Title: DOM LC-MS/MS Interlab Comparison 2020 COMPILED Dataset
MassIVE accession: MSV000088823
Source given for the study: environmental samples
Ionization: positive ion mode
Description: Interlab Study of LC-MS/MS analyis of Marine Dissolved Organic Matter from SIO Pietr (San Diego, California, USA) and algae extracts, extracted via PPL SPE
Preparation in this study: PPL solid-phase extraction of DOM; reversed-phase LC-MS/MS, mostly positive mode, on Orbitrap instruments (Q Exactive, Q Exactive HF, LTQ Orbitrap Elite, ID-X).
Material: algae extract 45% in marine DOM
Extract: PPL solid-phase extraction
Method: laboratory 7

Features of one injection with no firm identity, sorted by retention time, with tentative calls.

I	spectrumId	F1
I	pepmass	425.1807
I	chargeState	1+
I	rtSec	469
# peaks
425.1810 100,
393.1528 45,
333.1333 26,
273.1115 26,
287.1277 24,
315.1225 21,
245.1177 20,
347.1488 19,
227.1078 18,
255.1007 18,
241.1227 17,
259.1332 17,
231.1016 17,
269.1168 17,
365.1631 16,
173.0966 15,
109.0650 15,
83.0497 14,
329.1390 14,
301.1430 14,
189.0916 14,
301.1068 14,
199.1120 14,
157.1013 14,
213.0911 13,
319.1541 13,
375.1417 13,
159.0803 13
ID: Ion C21H29O9+, likely [M+H]+ of C21H28O9; structure open.
Possible structures for C21H28O9 [M+H]+ (probability): COC(=O)CC1(C)C(C(C)=O)CC2OC(=O)CC3C4(C(=O)OC)OCC23C1CC4O (in silico): 0.06; COC(=O)C1CC2(C)C(CCC3(C)C(C(=O)OC)CC(OC(C)=O)C(=O)C32)C(=O)O1: 0.04; other: 0.90
Peak assignments: 83.0497 = C5H7O+; 109.0650 = C7H9O+; 157.1013 = C12H13+; 159.0803 = C11H11O+; 173.0966 = C12H13O+; 189.0916 = C12H13O2+; 199.1120 = C14H15O+; 213.0911 = C14H13O2+; 227.1078 = C15H15O2+; 231.1016 = C14H15O3+; 241.1227 = C16H17O2+; 245.1177 = C15H17O3+; 259.1332 = C16H19O3+; 287.1277 = C17H19O4+; 319.1541 = C18H23O5+; 329.1390 = C19H21O5+ loss of C2H8O4; 333.1333 = C18H21O6+ loss of C3H8O3; 425.1810 = precursor

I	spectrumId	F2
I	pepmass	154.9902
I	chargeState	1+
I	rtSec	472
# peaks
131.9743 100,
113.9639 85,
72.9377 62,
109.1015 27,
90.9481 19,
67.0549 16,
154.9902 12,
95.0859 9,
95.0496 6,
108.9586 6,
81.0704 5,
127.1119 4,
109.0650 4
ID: Probably not a sample metabolite as such: iron adduct ion, FeC4H7N2O+.

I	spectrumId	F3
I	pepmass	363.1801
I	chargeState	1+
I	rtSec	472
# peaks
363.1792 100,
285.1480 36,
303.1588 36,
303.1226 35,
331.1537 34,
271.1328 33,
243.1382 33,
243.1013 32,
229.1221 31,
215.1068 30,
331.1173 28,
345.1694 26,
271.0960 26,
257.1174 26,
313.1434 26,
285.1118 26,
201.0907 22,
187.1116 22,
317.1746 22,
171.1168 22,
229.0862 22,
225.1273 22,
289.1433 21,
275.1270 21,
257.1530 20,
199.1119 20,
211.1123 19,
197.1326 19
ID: Ion C20H27O6+, likely [M+H]+ of C20H26O6; structure open.
Peak assignments: 171.1168 = C13H15+; 187.1116 = C13H15O+; 197.1326 = C15H17+; 199.1119 = C14H15O+; 201.0907 = C13H13O2+; 211.1123 = C15H15O+; 215.1068 = C14H15O2+; 225.1273 = C16H17O+; 229.0862 = C14H13O3+; 229.1221 = C15H17O2+; 243.1013 = C15H15O3+; 243.1382 = C16H19O2+; 257.1174 = C16H17O3+; 271.1328 = C17H19O3+ loss of C3H8O3; 289.1433 = C17H21O4+ loss of C3H6O2; 303.1226 = C17H19O5+ loss of C3H8O; 313.1434 = C19H21O4+ loss of CH6O2; 363.1792 = precursor

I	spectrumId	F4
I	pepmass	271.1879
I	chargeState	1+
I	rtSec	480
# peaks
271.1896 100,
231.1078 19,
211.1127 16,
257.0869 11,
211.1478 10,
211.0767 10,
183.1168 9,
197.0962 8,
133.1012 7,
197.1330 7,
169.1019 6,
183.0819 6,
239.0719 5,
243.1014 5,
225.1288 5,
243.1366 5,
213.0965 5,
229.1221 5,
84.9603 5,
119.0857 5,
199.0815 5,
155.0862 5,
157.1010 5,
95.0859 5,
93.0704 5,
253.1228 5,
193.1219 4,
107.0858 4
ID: Ion formula C13H28NaO4+; adduct and structure open. This ion alone may not settle the call.

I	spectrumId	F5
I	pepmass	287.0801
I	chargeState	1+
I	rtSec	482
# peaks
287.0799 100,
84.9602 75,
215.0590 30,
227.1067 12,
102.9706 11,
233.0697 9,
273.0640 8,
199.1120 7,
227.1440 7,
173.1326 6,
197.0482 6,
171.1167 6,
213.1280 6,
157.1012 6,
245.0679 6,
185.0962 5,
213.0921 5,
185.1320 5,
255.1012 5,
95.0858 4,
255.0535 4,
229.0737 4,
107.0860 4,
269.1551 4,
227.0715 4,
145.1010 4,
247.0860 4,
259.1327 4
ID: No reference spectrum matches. Formula: undetermined. By mass alone: 107.0860 C8H11+, 95.0858 C7H11+.

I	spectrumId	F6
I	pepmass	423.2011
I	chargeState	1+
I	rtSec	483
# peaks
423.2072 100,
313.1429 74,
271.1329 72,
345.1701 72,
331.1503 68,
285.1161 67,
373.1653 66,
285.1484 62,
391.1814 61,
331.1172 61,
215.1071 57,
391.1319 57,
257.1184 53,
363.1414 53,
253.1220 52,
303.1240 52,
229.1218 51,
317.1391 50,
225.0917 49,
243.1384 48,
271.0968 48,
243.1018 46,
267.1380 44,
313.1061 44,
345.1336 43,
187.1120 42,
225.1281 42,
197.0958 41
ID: Ion C22H31O8+, likely [M+H]+ of C22H30O8; structure open.
Peak assignments: 187.1120 = C13H15O+; 197.0958 = C14H13O+; 215.1071 = C14H15O2+; 225.0917 = C15H13O2+; 225.1281 = C16H17O+; 243.1018 = C15H15O3+; 243.1384 = C16H19O2+; 257.1184 = C16H17O3+; 271.1329 = C17H19O3+; 285.1484 = C18H21O3+; 303.1240 = C17H19O5+; 317.1391 = C18H21O5+; 345.1336 = C19H21O6+ loss of C3H10O2; 345.1701 = C20H25O5+ loss of C2H6O3; 373.1653 = C21H25O6+ loss of CH6O2; 423.2072 = precursor

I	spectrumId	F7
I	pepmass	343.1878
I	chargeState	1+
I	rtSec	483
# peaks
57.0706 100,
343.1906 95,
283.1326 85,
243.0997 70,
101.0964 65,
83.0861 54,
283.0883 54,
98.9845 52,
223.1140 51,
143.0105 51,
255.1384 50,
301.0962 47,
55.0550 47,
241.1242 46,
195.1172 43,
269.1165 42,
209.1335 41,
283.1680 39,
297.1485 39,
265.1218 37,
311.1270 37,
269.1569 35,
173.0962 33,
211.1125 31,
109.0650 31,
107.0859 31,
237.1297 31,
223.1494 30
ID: Tentatively bis(2-butoxyethyl) 2-hydroxyethyl phosphate, CCCCOCCOP(=O)(OCCO)OCCOCCCC or a related isomer (C14H31O7P, [M+H]+).
Possible structures for C14H31O7P [M+H]+ (probability): bis(2-butoxyethyl) 2-hydroxyethyl phosphate, CCCCOCCOP(=O)(OCCO)OCCOCCCC: 0.14; other: 0.86
Peak assignments: 55.0550 = C4H7+; 57.0706 = C4H9+; 83.0861 = C6H11+; 98.9845 = H4O4P+; 101.0964 = C6H13O+; 107.0859 = C8H11+; 109.0650 = C7H9O+; 143.0105 = C2H8O5P+; 173.0962 = C12H13O+; 243.0997 = C8H20O6P+; 269.1165 = C10H22O6P+ loss of C4H10O; 283.1680 = C12H28O5P+ loss of C2H4O2; 343.1906 = precursor

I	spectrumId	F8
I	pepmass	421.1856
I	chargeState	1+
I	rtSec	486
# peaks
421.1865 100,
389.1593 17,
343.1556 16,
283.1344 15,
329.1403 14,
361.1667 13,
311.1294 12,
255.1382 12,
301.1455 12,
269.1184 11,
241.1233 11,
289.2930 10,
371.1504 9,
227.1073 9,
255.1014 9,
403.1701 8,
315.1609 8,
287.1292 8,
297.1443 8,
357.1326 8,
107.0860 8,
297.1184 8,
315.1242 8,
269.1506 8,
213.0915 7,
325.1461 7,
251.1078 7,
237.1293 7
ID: Ion C22H29O8+, likely [M+H]+ of C22H28O8; structure open.
Peak assignments: 107.0860 = C8H11+; 213.0915 = C14H13O2+; 227.1073 = C15H15O2+; 241.1233 = C16H17O2+; 255.1014 = C16H15O3+; 255.1382 = C17H19O2+; 269.1184 = C17H17O3+; 283.1344 = C18H19O3+; 287.1292 = C17H19O4+; 311.1294 = C19H19O4+; 315.1242 = C18H19O5+; 315.1609 = C19H23O4+; 343.1556 = C20H23O5+ loss of C2H6O3; 361.1667 = C20H25O6+ loss of C2H4O2; 371.1504 = C21H23O6+ loss of CH6O2; 421.1865 = precursor

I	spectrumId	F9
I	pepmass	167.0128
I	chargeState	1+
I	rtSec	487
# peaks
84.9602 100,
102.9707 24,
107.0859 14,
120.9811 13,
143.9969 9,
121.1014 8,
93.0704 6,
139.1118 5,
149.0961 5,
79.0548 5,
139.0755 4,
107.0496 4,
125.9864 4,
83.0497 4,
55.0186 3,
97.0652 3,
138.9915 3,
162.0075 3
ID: Likely inorganic or metal-containing ion.

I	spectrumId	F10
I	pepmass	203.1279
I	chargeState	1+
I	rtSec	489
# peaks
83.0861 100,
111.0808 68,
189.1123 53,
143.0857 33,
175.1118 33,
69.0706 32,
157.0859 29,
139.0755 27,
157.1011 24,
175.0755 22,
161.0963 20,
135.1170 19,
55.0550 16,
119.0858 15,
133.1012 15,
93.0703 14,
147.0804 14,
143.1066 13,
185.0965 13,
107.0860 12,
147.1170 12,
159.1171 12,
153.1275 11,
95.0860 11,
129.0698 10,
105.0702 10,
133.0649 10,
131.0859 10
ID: [M+H]+ of C10H18O4; best candidate, uncertain: COC(=O)CCCCCCCC(=O)O. A better scan would help confirm this.
Possible structures for C10H18O4 [M+H]+ (probability): COC(=O)CCCCCCCC(=O)O: 0.57; Sebacic acid, O=C(O)CCCCCCCCC(=O)O: 0.08; other: 0.35
Peak assignments: 55.0550 = C4H7+; 69.0706 = C5H9+; 83.0861 = C6H11+; 93.0703 = C7H9+; 95.0860 = C7H11+; 105.0702 = C8H9+ loss of C2H10O4; 107.0860 = C8H11+ loss of C2H8O4; 111.0808 = C7H11O+ loss of C3H8O3; 119.0858 = C9H11+ loss of CH8O4; 131.0859 = C10H11+ loss of H8O4; 133.0649 = C9H9O+ loss of CH10O3; 139.0755 = C8H11O2+ loss of C2H8O2; 143.1066 = C8H15O2+ loss of C2H4O2; 157.0859 = C8H13O3+ loss of C2H6O; 189.1123 = C9H17O4+ loss of CH2

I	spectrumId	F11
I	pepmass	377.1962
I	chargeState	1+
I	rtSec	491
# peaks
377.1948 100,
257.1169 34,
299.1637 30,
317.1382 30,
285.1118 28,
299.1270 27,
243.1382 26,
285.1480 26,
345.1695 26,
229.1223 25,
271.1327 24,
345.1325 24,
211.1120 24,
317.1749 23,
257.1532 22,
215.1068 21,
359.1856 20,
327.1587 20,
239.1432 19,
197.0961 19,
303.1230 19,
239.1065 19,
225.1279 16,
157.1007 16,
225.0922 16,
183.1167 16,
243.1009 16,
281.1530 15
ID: Ion C21H29O6+, likely [M+H]+ of C21H28O6; structure open.

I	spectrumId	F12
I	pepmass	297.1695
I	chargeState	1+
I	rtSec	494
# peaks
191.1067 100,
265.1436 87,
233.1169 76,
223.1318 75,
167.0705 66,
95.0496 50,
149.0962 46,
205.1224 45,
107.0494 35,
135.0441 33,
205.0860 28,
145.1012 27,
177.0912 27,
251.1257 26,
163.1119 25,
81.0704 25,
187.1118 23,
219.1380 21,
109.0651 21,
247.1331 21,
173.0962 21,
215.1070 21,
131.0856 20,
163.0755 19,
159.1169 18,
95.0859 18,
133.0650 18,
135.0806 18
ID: Ion C16H25O5+, likely [M+H]+ of C16H24O5; structure open.
Peak assignments: 81.0704 = C6H9+; 95.0496 = C6H7O+; 95.0859 = C7H11+; 107.0494 = C7H7O+; 109.0651 = C7H9O+; 131.0856 = C10H11+; 133.0650 = C9H9O+; 135.0441 = C8H7O2+; 135.0806 = C9H11O+; 145.1012 = C11H13+; 149.0962 = C10H13O+; 159.1169 = C12H15+; 163.0755 = C10H11O2+; 163.1119 = C11H15O+; 167.0705 = C9H11O3+; 177.0912 = C11H13O2+; 187.1118 = C13H15O+; 191.1067 = C12H15O2+; 205.1224 = C13H17O2+ loss of C3H8O3; 215.1070 = C14H15O2+ loss of C2H10O3; 219.1380 = C14H19O2+ loss of C2H6O3; 247.1331 = C15H19O3+ loss of CH6O2; 265.1436 = C15H21O4+ loss of CH4O

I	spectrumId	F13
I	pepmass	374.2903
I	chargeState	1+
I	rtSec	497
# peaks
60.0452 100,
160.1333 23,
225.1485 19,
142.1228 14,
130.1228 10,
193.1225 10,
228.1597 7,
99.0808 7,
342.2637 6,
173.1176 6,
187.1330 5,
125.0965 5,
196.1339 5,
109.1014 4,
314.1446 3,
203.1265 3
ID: Ion C20H40NO5+, likely [M+H]+ of C20H39NO5; structure open.
Peak assignments: 60.0452 = C2H6NO+; 99.0808 = C6H11O+; 125.0965 = C8H13O+; 130.1228 = C7H16NO+; 142.1228 = C8H16NO+; 160.1333 = C8H18NO2+; 173.1176 = C9H17O3+; 187.1330 = C10H19O3+; 193.1225 = C12H17O2+; 196.1339 = C11H18NO2+; 228.1597 = C12H22NO3+

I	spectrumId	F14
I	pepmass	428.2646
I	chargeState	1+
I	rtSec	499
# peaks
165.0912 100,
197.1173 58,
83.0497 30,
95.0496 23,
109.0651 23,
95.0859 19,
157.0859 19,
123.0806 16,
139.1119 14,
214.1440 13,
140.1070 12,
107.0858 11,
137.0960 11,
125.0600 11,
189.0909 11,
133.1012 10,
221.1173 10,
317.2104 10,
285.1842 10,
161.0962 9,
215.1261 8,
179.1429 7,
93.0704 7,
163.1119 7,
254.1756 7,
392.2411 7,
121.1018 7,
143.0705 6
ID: Ion C22H38NO7+, likely [M+H]+ of C22H37NO7; structure open.
Peak assignments: 83.0497 = C5H7O+; 93.0704 = C7H9+; 95.0496 = C6H7O+; 95.0859 = C7H11+; 107.0858 = C8H11+; 109.0651 = C7H9O+; 121.1018 = C9H13+; 123.0806 = C8H11O+; 125.0600 = C7H9O2+; 133.1012 = C10H13+; 137.0960 = C9H13O+; 139.1119 = C9H15O+; 140.1070 = C8H14NO+; 143.0705 = C7H11O3+; 157.0859 = C8H13O3+; 161.0962 = C11H13O+; 163.1119 = C11H15O+; 165.0912 = C10H13O2+; 179.1429 = C12H19O+; 189.0909 = C12H13O2+; 197.1173 = C11H17O3+; 214.1440 = C11H20NO3+; 221.1173 = C13H17O3+; 254.1756 = C14H24NO3+

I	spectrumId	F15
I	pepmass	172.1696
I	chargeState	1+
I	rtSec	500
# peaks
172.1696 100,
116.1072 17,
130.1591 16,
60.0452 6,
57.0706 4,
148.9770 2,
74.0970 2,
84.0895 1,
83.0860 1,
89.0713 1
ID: [M+H]+ of C10H21NO, probably N,N-Dibutylacetamide, CCCCN(CCCC)C(C)=O.
Possible structures for C10H21NO [M+H]+ (probability): N,N-Dibutylacetamide, CCCCN(CCCC)C(C)=O: 0.71; other: 0.29
Peak assignments: 57.0706 = C4H9+ (piece *CCCC); 60.0452 = C2H6NO+; 74.0970 = C4H12N+ loss of C6H10O; 116.1072 = C6H14NO+ (piece *N(CCCC)C(C)=O); 130.1591 = C8H20N+ loss of C2H2O; 172.1696 = precursor
